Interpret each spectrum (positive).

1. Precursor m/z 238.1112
# LARGE [above 25% of base peak]
238.110 [precursor], 156.032 [C3H10NO4S+]
# SMALL [below 25%]
83.086 [C6H11+], 192.911, 138.022 [C3H8NO3S+], 90.977, 210.921, 56.050 [C3H6N+], 55.055 [C4H7+], 174.900, 156.891, 136.920
What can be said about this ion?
[M+H]+ of C9H19NO4S; best candidate, uncertain: 3-(cyclohexylamino)-2-hydroxy-1-propanesulfonic acid, O=S(=O)(O)CC(O)CNC1CCCCC1. RT = 509 s.
Ranked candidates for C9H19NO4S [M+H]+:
- 67% 3-(cyclohexylamino)-2-hydroxy-1-propanesulfonic acid, O=S(=O)(O)CC(O)CNC1CCCCC1
- 33% none of these

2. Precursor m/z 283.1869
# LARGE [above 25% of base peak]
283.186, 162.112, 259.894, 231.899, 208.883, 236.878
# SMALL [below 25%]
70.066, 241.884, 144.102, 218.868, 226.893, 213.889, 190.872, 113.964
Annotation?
Ion C11H27N2O6+, likely [M+H]+ of C11H26N2O6; structure open. Much of the strong signal is not assigned to this ion. RT = 509 s

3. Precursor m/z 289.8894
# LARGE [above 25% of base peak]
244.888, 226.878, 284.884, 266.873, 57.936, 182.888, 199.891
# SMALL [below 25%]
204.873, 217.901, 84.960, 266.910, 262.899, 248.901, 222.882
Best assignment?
Likely inorganic or metal-containing ion. RT = 511 s

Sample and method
Mass spectrometer: LTQ Orbitrap
Preparation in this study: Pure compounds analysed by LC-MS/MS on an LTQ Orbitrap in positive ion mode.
Material: pure plant-isolated natural compound
Method: LTQ Orbitrap, positive mode
Run type: standard
Study: MSMS-Chooser-[PF078-Stds-01]
Keywords: Natural produtcs, Plant isolated compounds, Pure compounds
